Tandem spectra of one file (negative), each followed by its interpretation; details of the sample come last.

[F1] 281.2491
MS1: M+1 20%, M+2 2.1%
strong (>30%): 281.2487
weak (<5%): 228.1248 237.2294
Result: The ion is C18H33O2-. This scan alone may not settle the call. Observed at 550 s.

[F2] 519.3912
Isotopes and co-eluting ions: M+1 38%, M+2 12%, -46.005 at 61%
strong (>30%): 281.2449 473.3858 [C27H53O6-] 474.3874
Result: Best ion formula, uncertain: C28H55O8-. This scan alone may not settle the call. (p = 0.87). Observed at 550 s.

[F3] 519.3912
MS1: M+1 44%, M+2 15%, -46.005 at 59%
strong (>30%): 473.3858 [C27H53O6-]
medium (5-30%): 281.2493 [C18H33O2-] 474.3871
Result: Best ion formula, uncertain: C28H55O8-. (p = 0.77). Observed at 552 s.

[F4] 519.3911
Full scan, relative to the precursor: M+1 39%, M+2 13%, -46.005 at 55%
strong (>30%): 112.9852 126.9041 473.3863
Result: The ion is C28H55O8-. This scan alone may not settle the call. Much of the strong signal is not assigned to this ion. Observed at 553 s.

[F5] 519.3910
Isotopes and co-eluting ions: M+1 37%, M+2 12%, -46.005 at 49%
strong (>30%): 473.3855 [C27H53O6-] 474.3892
medium (5-30%): 173.0686
Result: The ion is C28H55O8-. This scan alone may not settle the call. (p = 0.92). Observed at 555 s.

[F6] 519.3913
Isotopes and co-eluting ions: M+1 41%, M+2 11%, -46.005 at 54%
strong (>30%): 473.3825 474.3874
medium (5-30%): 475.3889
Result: The ion is C28H55O8-. This scan alone may not settle the call. Much of the strong signal is not assigned to this ion. Observed at 557 s.

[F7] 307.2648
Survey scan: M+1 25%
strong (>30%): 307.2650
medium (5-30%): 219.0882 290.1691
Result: Best ion formula, uncertain: C20H35O2-. This scan alone may not settle the call. Observed at 561 s.

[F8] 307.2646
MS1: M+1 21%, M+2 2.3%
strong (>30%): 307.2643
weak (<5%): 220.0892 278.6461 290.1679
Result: Best ion formula, uncertain: C20H35O2-. This scan alone may not settle the call. Observed at 562 s.

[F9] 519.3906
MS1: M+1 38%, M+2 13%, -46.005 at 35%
strong (>30%): 473.3852 [C27H53O6-]
medium (5-30%): 474.3839
Result: Best ion formula, uncertain: C28H55O8-. (p = 0.72). Observed at 564 s.

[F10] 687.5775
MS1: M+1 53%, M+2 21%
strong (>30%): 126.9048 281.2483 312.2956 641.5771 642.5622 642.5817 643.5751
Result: Reads as inorganic or metal-containing ion. (p = 0.80). Observed at 565 s.

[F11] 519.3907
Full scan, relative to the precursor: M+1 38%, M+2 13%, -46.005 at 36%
strong (>30%): 473.3855 [C27H53O6-] 474.3897
medium (5-30%): 475.3983
Result: Best ion formula, uncertain: C28H55O8-. (p = 0.72). Observed at 566 s.

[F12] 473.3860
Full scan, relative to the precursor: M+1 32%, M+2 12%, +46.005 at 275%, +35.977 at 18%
strong (>30%): 473.3862 [C27H53O6- precursor]
medium (5-30%): 387.2739 [C21H39O6-] 457.3581
Result: Best ion formula, uncertain: C27H53O6-. Another ion of the same compound would help confirm this. (p = 0.64). Observed at 566 s.

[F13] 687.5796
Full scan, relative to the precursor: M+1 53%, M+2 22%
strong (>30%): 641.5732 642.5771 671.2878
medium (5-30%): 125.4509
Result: Best ion formula, uncertain: C40H79O8-. This scan alone may not settle the call. Observed at 567 s.

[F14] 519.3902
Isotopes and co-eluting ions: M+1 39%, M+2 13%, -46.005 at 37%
strong (>30%): 473.3838 [C27H53O6-] 474.3893
medium (5-30%): 299.0243
Result: The ion is C28H55O8-. This scan alone may not settle the call. (p = 0.91). Observed at 568 s.

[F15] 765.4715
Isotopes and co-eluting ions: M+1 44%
strong (>30%): 529.2570 [C26H42O9P-] 765.4708 [C42H70O10P- precursor]
medium (5-30%): 126.9052 253.2180 [C16H29O2-] 301.2210 530.2598
weak (<5%): 152.9925 254.2198 437.2103 [C23H34O6P-] 487.2629 511.2399 763.4622
Result: Best ion formula, uncertain: C42H70O10P-. Observed at 570 s.

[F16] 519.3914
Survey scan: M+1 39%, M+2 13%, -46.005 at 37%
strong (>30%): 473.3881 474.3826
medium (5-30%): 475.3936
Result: The ion is C28H55O8-. This scan alone may not settle the call. Observed at 571 s.

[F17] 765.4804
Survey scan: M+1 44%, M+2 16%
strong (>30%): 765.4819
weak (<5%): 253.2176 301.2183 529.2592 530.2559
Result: The ion is C39H73O12S-. This scan alone may not settle the call. Observed at 572 s.

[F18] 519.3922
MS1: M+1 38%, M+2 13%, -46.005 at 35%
strong (>30%): 473.3846 [C27H53O6-]
medium (5-30%): 474.3850
Result: Best ion formula, uncertain: C28H55O8-. (p = 0.72). Observed at 573 s.

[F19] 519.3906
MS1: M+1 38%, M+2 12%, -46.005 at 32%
strong (>30%): 473.3849 [C27H53O6-] 474.3836
medium (5-30%): 219.0933
Result: The ion is C28H55O8-. This scan alone may not settle the call. (p = 0.95). Observed at 574 s.

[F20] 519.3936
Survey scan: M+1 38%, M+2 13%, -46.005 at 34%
strong (>30%): 473.3857 [C27H53O6-] 474.3909
Result: Best ion formula, uncertain: C28H55O8-. (p = 0.72). Observed at 578 s.

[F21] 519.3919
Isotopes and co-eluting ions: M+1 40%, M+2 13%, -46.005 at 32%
strong (>30%): 473.3835 [C27H53O6-] 474.3868
medium (5-30%): 475.3875
Result: The ion is C28H55O8-. This scan alone may not settle the call. (p = 0.95). Observed at 580 s.

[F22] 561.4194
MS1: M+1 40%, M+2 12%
strong (>30%): 227.2014 [C14H27O2-] 561.4202 [C31H61O6S- precursor]
medium (5-30%): 126.9056 228.2075 241.2192 255.2327 [C16H31O2-] 333.2063 381.2332 [C18H37O6S-]
Result: Best ion formula, uncertain: C31H61O6S-. (p = 0.61). Observed at 581 s.

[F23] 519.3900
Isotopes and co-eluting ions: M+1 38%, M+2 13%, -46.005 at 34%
strong (>30%): 473.3840 [C27H53O6-] 474.3904
medium (5-30%): 475.3818
Result: Best ion formula, uncertain: C28H55O8-. (p = 0.72). Observed at 583 s.

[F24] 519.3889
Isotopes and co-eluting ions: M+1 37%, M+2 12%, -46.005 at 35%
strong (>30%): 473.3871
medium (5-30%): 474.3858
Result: The ion is C28H55O8-. Observed at 585 s.

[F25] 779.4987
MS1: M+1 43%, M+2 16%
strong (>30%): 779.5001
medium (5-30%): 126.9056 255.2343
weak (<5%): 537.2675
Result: Best ion formula, uncertain: C40H75O12S-. This scan alone may not settle the call. Observed at 587 s.

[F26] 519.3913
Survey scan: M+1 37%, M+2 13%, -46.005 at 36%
strong (>30%): 473.3858 [C27H53O6-] 474.3853
Result: Best ion formula, uncertain: C28H55O8-. (p = 0.72). Observed at 587 s.

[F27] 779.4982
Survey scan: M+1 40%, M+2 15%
strong (>30%): 779.4955 [C40H75O12S- precursor]
medium (5-30%): 126.9057 305.1935 [C19H29OS-]
Result: Probably SQDG 31:0, C40H76O12S, as [M-H]-. This scan alone may not settle the call. (p = 0.76). Observed at 589 s.

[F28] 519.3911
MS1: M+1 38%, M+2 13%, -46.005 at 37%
strong (>30%): 473.3852 [C27H53O6-] 474.3871
medium (5-30%): 213.1861 [C13H25O2-] 419.3499 475.3778 475.3964
Result: The ion is C28H55O8-. This scan alone may not settle the call. (p = 0.95). Observed at 589 s.

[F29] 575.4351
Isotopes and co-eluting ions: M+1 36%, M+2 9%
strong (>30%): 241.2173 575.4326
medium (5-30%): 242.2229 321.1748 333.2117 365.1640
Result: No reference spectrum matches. Formula candidates: C32H63O6S- (73% of fragment height); C34H60N2O3P- (73% of fragment height). Observed at 590 s.

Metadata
Organism or sample type: Asparagopsis taxiformis
MS platform: Bruker timsTOF
Time: Winter
Extract: crude extract
Sampling year: 2022
Material: gametophyte thalli
Run details: chromatography: Reversed phase; Phenomenex Kinetex C18 (50 x 2.1mm,1.7um)
Project: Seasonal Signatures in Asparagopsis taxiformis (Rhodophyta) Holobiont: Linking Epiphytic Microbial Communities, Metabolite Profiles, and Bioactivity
